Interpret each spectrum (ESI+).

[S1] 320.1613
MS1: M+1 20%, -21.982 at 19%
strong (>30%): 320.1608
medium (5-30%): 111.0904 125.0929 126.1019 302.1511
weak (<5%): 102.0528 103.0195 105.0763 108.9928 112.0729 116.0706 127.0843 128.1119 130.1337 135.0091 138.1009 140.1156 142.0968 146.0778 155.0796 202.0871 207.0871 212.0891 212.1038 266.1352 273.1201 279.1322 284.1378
Precursor loses H2O to 302.1511. Small ions: 138.1009 C7H12N3+, 111.0904 C6H11N2+. Formula: undetermined. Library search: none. tR 416 s. Collision energy 23.

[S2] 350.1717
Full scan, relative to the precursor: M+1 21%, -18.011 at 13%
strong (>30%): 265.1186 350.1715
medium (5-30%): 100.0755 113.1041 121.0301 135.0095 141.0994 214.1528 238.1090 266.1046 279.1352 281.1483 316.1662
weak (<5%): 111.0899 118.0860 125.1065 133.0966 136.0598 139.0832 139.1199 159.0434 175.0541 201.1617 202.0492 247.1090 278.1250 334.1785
Formula candidates: C14H28N3O5S+, score 0.09. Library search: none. tR 403 s. Collision energy 26.

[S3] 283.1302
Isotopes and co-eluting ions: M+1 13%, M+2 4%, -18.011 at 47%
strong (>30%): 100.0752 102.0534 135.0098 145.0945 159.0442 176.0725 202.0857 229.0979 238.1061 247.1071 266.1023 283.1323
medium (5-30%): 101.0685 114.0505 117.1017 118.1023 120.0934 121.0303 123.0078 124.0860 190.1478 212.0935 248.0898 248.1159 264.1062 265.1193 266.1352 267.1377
Ion C10H23N2O5S+, likely [M+H]+ of C10H22N2O5S; structure open. tR 419 s. Collision energy 20.

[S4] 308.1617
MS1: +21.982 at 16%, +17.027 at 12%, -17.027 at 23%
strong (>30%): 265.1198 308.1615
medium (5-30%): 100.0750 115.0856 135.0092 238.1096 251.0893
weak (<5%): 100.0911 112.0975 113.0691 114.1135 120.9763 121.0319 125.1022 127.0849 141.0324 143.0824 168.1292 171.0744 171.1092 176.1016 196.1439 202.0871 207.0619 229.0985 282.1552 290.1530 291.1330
Small ions: 115.0856 C5H11N2O+, 100.0750 C5H10NO+. Formula: undetermined. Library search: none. tR 417 s. Collision energy 22.

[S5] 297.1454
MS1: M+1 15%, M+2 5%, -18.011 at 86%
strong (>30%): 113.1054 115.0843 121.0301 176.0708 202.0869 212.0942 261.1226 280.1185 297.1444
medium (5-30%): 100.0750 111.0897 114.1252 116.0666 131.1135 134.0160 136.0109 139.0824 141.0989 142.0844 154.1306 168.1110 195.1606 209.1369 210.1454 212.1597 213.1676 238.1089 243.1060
Precursor loses NH3 to 280.1185. Small ions: 168.1110 C8H14N3O+, 100.0750 C5H10NO+. Formula: undetermined. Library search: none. tR 408 s. Collision energy 21.

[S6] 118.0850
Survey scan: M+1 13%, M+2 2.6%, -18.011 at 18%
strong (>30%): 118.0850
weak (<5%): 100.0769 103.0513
Composition C5H12NO2+; not identified further. A better scan would help confirm this. tR 416 s. Collision energy 7.

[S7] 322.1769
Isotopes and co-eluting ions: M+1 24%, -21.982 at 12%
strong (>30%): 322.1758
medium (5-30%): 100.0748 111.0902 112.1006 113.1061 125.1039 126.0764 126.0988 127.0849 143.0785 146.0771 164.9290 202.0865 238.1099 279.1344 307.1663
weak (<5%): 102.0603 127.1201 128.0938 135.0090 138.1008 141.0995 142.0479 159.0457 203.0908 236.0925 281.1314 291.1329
Small ions: 138.1008 C7H12N3+, 113.1061 C6H13N2+, 111.0902 C6H11N2+, 100.0748 C5H10NO+. Formula: undetermined. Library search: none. tR 411 s. Collision energy 23.

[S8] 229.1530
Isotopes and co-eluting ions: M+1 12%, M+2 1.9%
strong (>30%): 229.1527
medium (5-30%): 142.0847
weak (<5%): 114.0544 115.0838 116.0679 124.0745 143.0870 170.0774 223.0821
Tentatively Tmap, CC(C(=O)N1CCCC1C(=O)[O-])[N+](C)(C)C (C11H20N2O3, [M+H]+). A better scan would help confirm this. tR 407 s. Collision energy 16.
Structure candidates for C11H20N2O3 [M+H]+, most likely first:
- 67% Tmap, CC(C(=O)N1CCCC1C(=O)[O-])[N+](C)(C)C
- 33% other
Peak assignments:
- 229.1527 precursor
- 142.0847 C7H12NO2+ loss of C4H9NO
- 124.0745 C7H10NO+ loss of C4H11NO2
- 114.0544 C5H8NO2+ loss of C6H13NO

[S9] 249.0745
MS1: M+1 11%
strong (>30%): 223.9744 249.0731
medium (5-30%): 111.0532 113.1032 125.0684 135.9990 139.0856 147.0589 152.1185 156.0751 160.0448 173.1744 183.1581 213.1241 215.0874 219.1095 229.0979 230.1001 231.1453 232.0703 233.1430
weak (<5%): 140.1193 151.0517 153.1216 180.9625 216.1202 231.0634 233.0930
Precursor loses H2S to 215.0874. Small ions: 156.0751 C6H10N3O2+, 139.0856 C7H11N2O+. Formula: undetermined. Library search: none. tR 404 s. Collision energy 17.

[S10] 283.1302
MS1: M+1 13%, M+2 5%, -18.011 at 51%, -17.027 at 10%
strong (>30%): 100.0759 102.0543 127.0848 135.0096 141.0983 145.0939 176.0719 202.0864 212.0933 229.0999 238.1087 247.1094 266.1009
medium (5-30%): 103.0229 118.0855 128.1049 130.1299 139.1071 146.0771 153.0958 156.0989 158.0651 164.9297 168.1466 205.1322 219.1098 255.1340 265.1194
Ion C10H23N2O5S+, likely [M+H]+ of C10H22N2O5S; structure open. tR 407 s. Collision energy 20.

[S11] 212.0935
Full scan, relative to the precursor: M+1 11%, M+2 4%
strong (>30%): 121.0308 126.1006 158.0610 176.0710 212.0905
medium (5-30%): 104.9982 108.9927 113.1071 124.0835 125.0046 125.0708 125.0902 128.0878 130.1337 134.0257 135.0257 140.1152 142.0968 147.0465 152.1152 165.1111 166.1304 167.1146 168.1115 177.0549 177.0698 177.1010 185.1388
Precursor loses 3 H2O to 158.0610, C3H9NO2 to 121.0308. Formula: undetermined. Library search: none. tR 419 s. Collision energy 14.5.

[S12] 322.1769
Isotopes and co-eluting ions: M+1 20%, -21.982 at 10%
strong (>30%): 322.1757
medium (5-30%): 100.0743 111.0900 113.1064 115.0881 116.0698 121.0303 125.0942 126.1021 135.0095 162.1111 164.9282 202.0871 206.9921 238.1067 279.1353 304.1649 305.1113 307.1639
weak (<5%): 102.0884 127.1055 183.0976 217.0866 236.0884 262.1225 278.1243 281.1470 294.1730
Precursor loses H2O to 304.1649. Small ions: 162.1111 C7H16NO3+, 116.0698 C5H10NO2+, 113.1064 C6H13N2+. Formula: undetermined. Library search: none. tR 401 s. Collision energy 23.

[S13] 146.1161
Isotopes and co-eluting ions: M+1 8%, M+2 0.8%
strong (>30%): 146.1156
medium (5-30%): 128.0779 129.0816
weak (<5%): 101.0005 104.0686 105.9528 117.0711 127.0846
Tentative composition C7H16NO2+. A better scan would help confirm this. tR 415 s. Collision energy 9.

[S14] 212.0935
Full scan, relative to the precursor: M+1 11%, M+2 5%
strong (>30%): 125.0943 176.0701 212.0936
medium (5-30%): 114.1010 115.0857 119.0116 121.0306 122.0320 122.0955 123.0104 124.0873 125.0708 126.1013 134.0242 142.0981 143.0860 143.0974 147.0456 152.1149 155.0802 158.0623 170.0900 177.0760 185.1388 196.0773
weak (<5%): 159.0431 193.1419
Precursor loses C3H9NO2 to 121.0306. Small ions: 126.1013 C6H12N3+, 122.0955 C8H12N+. Formula: undetermined. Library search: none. tR 407 s. Collision energy 14.5.

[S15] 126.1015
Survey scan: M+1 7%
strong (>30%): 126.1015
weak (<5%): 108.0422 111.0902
Composition C6H12N3+; not identified further. tR 408 s. Collision energy 8.

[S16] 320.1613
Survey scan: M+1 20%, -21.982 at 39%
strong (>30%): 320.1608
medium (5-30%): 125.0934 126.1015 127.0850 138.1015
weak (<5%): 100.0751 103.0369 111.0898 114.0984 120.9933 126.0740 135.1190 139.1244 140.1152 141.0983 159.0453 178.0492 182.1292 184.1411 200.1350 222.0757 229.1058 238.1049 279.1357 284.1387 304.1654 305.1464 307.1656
Small ions: 138.1015 C7H12N3+, 126.1015 C6H12N3+, 100.0751 C5H10NO+. Formula: undetermined. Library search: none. tR 404 s. Collision energy 23.

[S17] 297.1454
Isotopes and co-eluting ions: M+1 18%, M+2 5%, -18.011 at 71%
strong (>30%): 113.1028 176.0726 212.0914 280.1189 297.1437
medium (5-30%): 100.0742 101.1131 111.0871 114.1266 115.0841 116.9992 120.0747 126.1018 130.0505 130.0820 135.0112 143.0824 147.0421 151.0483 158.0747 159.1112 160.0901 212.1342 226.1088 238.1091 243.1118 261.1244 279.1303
Precursor loses NH3 to 280.1189, 2 H2O to 261.1244. Small ions: 159.1112 C7H15N2O2+, 126.1018 C6H12N3+, 114.1266 C7H16N+. Formula: undetermined. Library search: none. tR 419 s. Collision energy 21.

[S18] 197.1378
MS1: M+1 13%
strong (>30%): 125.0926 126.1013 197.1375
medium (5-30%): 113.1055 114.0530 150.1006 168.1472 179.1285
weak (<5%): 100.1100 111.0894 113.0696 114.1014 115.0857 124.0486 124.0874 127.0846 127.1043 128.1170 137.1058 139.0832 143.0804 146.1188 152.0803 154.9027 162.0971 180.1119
Small ions: 150.1006 C8H12N3+, 137.1058 C8H13N2+, 128.1170 C6H14N3+, 126.1013 C6H12N3+, 115.0857 C5H11N2O+, 114.1014 C5H12N3+, 113.0696 C5H9N2O+. Formula: undetermined. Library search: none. tR 412 s. Collision energy 13.

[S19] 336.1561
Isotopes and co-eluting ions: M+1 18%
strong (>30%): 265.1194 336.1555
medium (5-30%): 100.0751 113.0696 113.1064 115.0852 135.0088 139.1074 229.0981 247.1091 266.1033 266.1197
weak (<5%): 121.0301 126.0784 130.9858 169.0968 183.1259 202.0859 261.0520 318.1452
Small ions: 115.0852 C5H11N2O+, 113.1064 C6H13N2+, 113.0696 C5H9N2O+, 100.0751 C5H10NO+. Formula candidates: C13H26N3O5S+, score 0.17. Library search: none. tR 416 s. Collision energy 24.

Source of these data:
Organism: Homo sapiens
MS platform: Agilent 6550 QTOF
Material: follicular fluid
Method: HILIC positive mode
Run details: fertility status: Control; sample source: Follicular fluid
Dataset: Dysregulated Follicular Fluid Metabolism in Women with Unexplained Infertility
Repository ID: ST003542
